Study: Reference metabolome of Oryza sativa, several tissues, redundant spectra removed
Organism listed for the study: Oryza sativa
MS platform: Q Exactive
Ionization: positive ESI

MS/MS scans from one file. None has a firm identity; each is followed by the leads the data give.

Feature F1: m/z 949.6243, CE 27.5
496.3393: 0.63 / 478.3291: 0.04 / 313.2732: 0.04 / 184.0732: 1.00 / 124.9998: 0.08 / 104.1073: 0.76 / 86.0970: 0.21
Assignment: Small ions: 104.1073 C5H14NO+, 86.0970 C5H12N+. No confident formula. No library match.

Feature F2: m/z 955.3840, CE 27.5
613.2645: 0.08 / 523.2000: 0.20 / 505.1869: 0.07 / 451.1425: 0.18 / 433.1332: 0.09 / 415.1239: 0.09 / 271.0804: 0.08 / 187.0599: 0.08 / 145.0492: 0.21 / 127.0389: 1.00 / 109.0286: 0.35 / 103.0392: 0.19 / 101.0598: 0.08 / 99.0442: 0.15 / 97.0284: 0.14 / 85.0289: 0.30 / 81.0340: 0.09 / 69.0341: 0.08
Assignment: Small ions: 127.0389 C6H7O3+, 109.0286 C6H5O2+, 103.0392 C4H7O3+, 101.0598 C5H9O2+, 99.0442 C5H7O2+, 97.0284 C5H5O2+, 85.0289 C4H5O2+, 81.0340 C5H5O+, 69.0341 C4H5O+. No confident formula. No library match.

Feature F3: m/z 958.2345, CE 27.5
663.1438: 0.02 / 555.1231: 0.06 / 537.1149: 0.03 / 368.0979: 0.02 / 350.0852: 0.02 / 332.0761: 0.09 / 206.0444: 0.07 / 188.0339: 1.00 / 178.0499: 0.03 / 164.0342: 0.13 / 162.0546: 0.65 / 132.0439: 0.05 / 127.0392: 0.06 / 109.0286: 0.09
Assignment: Small ions: 127.0392 C6H7O3+, 109.0286 C6H5O2+. No confident formula. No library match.

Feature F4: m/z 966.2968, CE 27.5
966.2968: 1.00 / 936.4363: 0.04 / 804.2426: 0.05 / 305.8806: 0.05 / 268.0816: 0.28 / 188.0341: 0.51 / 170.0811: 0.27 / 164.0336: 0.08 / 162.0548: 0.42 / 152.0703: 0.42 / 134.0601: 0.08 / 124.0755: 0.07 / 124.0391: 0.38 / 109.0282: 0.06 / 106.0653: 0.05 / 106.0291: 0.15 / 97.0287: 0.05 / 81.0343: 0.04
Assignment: Small ions: 124.0755 C7H10NO+, 106.0653 C7H8N+, 97.0287 C5H5O2+, 81.0343 C5H5O+. No confident formula. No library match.

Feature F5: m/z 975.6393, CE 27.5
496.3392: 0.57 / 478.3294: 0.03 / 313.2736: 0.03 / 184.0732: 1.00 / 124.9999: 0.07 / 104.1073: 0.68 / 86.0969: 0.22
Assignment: Small ions: 104.1073 C5H14NO+, 86.0969 C5H12N+. No confident formula. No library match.

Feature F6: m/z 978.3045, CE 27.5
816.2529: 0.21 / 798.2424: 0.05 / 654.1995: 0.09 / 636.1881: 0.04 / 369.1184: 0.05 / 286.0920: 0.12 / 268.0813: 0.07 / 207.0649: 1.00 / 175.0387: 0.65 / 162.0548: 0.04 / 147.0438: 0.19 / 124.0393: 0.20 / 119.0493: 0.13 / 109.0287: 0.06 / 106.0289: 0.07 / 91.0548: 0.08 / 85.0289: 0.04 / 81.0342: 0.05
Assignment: Mass differences fit C6H10O5 to 816.2529. Small ions: 124.0393 C6H6NO2+, 109.0287 C6H5O2+, 91.0548 C7H7+. No confident formula. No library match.

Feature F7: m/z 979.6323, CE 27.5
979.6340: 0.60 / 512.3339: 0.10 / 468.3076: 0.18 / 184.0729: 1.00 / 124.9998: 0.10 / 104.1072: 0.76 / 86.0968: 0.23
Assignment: Small ions: 104.1072 C5H14NO+, 86.0968 C5H12N+. No confident formula. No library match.

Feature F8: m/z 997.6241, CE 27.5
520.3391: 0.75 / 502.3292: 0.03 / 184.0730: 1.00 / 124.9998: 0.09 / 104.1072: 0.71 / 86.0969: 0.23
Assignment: Small ions: 104.1072 C5H14NO+, 86.0969 C5H12N+. No confident formula. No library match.
